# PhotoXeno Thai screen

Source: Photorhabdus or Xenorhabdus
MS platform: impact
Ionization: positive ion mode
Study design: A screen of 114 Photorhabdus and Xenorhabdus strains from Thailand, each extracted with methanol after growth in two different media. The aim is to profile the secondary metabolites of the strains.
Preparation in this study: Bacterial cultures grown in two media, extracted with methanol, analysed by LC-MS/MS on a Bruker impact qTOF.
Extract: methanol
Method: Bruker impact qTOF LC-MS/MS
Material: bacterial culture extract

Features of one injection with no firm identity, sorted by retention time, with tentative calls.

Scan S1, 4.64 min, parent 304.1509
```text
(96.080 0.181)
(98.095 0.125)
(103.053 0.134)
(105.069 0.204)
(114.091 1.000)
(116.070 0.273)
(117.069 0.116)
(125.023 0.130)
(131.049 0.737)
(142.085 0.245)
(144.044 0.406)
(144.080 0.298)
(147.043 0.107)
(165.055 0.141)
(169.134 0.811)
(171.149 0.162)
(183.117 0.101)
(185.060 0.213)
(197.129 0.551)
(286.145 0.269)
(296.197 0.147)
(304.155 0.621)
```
Tentative composition C17H22NO4+. (p = 0.69).
Candidates for C17H21NO4 [M+H]+, with the chance of each: 0.24 Hydromorphinol, CN1CCC23c4c5ccc(O)c4OC2C(O)CCC3(O)C1C5; 0.76 not listed
Assigned peaks: 96.080: C6H10N+; 98.095: C6H12N+; 103.053: C8H7+; 105.069: C8H9+; 114.091: C6H12NO+; 116.070: C5H10NO2+; 117.069: C9H9+; 125.023: C6H5O3+; 131.049: C9H7O+; 142.085: C7H12NO2+; 144.044: C9H6NO+; 144.080: C10H10N+; 147.043: C9H7O2+; 165.055: C9H9O3+; 183.117: C14H15+; 185.060: C12H9O2+; 286.145: C17H20NO3+ loss of H2O; 304.155: C17H22NO4+ (precursor)

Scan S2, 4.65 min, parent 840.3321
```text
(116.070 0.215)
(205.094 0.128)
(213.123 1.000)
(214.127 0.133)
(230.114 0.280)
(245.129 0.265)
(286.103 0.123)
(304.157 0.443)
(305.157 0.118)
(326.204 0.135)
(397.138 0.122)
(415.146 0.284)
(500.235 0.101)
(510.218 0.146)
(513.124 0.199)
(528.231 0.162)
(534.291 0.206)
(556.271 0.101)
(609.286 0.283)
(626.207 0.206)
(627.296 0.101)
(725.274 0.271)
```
Small ions: 116.070 C5H10NO2+. Formula: undetermined. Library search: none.

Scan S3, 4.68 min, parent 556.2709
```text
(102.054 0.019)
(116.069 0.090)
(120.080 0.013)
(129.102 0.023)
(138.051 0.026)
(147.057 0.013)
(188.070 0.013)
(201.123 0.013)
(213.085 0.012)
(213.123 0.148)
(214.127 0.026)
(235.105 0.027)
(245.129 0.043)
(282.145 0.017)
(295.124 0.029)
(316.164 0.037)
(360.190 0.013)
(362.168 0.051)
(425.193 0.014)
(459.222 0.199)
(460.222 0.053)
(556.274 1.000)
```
Ion C26H39N5NaO7+, likely [M+Na]+ of C26H39N5O7; structure open. (p = 0.79).
Assigned peaks: 102.054: C4H8NO2+; 116.069: C5H10NO2+; 120.080: C8H10N+; 188.070: C11H10NO2+; 556.274: C26H39N5NaO7+ (precursor)
